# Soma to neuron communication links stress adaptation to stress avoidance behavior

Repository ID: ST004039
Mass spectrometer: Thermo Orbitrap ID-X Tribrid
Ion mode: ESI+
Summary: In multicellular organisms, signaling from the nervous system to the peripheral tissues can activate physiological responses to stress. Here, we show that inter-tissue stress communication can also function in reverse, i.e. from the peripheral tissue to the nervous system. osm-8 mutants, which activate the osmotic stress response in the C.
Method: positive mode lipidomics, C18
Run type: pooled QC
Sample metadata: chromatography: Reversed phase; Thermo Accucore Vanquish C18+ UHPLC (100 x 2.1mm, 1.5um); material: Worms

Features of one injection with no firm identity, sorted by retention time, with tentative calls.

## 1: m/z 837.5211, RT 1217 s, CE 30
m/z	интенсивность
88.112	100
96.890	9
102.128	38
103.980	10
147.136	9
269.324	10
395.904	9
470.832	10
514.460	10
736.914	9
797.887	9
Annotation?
Small ions: 102.128 C6H16N+, 88.112 C5H14N+. No formula scored well. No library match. The spectrum may be mixed.

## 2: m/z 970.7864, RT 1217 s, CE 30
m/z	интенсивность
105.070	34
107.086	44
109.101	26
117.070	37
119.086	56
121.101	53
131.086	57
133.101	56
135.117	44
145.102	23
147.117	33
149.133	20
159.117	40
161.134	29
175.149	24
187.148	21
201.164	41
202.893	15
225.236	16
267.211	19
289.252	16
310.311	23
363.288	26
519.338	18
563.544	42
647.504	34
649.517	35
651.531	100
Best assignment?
Main product ions: 133.101 C10H13+, 131.086 C10H11+, 121.101 C9H13+, 119.086 C9H11+. Ion formula C63H104NO6+; adduct and structure open. Likely class: Glycerolipids. (p = 1.00)

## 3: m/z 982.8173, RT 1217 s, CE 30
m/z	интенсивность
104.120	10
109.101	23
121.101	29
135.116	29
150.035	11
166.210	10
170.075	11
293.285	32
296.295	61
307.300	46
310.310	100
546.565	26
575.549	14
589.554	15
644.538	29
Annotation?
Small ions: 135.116 C10H15+, 121.101 C9H13+, 109.101 C8H13+. No formula scored well. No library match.

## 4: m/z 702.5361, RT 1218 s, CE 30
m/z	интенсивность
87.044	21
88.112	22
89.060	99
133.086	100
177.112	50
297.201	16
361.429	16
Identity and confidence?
Ion formula probably C35H76NO12+. (p = 0.58)

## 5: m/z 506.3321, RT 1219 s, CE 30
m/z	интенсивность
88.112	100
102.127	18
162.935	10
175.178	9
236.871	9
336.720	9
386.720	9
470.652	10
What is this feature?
Small ions: 88.112 C5H14N+. Candidate ion formulas, none certain: C25H48NO9+ (31% of fragment height). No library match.

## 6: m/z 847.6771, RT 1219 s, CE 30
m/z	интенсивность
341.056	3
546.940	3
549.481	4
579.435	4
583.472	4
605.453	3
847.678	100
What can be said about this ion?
Ion formula C53H92NaO6+; adduct and structure open. Another ion of the same compound would help confirm this.

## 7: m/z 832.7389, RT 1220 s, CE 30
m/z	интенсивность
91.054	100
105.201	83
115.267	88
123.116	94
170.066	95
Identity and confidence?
Main product ions: 170.066 C4H12NO6+, 123.116 C9H15+, 91.054 C7H7+. Ion formula C52H98NO6+; adduct and structure open. Likely class: Glycerolipids. (p = 0.93)

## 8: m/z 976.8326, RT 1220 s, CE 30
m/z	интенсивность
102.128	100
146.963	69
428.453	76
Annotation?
Ion formula probably C63H110NO6+.
